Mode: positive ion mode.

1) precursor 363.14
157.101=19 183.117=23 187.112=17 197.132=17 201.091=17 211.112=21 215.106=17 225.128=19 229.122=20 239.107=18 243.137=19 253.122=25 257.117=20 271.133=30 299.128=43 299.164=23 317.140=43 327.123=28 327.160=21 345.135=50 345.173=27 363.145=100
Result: Unassigned. It comes off at 4.7 min.

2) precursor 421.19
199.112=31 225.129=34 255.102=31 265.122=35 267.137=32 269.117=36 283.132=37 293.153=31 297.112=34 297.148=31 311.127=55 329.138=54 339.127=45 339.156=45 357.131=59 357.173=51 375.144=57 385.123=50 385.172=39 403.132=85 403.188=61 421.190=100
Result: Reads as metal adduct ion. It comes off at 4.8 min.

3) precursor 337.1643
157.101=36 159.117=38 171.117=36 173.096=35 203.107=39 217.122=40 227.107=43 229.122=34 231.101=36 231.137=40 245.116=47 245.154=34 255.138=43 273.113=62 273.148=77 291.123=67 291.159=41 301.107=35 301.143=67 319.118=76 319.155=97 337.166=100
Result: Small ions: 171.117 C13H15+, 159.117 C12H15+. It comes off at 4.8 min.

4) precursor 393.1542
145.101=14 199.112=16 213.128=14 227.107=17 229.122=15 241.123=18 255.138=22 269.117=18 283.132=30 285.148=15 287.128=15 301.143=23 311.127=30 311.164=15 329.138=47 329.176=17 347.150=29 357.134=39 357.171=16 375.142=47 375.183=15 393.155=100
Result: Unassigned. It comes off at 4.9 min.

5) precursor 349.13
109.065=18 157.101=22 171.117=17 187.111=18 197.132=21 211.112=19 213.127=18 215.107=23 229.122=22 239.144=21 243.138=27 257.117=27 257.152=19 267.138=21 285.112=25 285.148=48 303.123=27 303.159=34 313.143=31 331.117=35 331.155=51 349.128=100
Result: Small ions: 171.117 C13H15+, 109.065 C7H9O+. It comes off at 5.0 min.

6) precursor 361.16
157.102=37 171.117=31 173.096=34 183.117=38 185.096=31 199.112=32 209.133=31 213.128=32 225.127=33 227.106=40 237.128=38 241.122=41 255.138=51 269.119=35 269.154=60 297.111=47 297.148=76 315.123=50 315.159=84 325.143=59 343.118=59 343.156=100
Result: Likely calcium adduct ion: CaC15H31NO4S+. It comes off at 5.0 min.

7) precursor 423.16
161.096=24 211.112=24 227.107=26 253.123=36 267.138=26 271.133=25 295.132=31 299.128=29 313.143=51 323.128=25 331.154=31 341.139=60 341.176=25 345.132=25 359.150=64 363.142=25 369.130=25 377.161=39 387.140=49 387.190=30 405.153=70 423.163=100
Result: Likely calcium adduct ion: CaC16H33NO7S+. A better scan would help confirm this. It comes off at 5.0 min.

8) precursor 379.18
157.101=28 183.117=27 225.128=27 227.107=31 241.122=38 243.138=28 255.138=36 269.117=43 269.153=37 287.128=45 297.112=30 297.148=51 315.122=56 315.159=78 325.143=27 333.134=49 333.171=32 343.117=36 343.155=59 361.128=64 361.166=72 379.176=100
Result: Unknown. It comes off at 5.1 min.

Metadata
Source given for the study: environmental samples
Instrument: Q Exactive
Method: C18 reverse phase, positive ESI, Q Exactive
Material: seawater dissolved organic matter
Extract: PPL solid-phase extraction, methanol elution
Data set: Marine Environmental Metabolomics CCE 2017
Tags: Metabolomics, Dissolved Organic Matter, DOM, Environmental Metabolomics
